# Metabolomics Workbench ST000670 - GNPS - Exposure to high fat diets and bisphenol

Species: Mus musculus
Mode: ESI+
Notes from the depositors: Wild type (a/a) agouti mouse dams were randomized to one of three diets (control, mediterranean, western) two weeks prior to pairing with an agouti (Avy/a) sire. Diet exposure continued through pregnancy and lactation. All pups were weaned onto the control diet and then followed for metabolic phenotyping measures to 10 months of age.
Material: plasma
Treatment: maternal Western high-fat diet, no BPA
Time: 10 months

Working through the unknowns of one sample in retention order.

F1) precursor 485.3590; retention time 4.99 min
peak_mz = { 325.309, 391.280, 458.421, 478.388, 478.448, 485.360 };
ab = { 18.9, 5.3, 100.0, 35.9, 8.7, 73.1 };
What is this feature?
Ion formula probably C29H50NaO4+. Another ion of the same compound would help confirm this. Much of the strong signal is not assigned to this ion.

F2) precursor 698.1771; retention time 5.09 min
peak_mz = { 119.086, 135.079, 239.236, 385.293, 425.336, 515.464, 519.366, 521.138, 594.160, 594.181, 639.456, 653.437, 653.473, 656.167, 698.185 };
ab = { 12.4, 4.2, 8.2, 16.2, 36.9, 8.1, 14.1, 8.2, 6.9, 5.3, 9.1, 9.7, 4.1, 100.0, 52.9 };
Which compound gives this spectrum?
Losses from the precursor: C2H2O to 656.167. By mass alone: 119.086 C9H11+.

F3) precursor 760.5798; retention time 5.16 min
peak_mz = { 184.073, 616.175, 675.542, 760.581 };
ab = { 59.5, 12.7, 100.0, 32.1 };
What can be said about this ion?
Likely formula C42H82NO8P ([M+H]+, ion C42H83NO8P+).

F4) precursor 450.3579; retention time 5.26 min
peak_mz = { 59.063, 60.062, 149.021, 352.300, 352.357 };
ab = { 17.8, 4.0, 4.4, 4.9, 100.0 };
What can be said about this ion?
Candidate ion formulas, none certain: C27H48NO4+ 0.50. If C27H48NO4+: assigned ions: 352.357 C23H46NO+, 352.300 C25H38N+.

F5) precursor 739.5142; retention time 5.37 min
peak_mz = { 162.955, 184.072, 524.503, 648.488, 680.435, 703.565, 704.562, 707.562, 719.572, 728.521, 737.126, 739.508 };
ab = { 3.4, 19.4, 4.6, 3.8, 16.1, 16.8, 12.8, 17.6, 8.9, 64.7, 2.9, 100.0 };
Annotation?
Ion formula probably C39H77KN2O6P+. Another ion of the same compound would help confirm this.

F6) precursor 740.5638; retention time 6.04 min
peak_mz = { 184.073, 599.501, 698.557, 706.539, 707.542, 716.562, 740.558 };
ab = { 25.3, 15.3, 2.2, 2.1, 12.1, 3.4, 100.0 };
assignment = ["C5H15NO4P+", "C39H67O4+ (C3H12NO3P lost)", "", "", "", "", "C42H79NO7P+ precursor"]
What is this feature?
Ion formula probably C42H79NO7P+. A better scan would help confirm this.

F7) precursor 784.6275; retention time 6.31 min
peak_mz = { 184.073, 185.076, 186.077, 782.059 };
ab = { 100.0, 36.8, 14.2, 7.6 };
assignment = ["C5H15NO4P+", "", "", ""]
Identity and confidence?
Likely formula C45H86NO7P ([M+H]+, ion C45H87NO7P+). A better scan would help confirm this.

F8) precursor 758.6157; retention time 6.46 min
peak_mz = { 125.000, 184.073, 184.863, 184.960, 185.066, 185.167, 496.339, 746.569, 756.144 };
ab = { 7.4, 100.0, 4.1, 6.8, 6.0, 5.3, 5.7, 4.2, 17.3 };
assignment = ["C2H6O4P+", "C5H15NO4P+", "", "", "", "", "", "", ""]
What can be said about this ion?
Likely formula C42H81N2O6P ([M+NH4]+, ion C42H85N3O6P+).
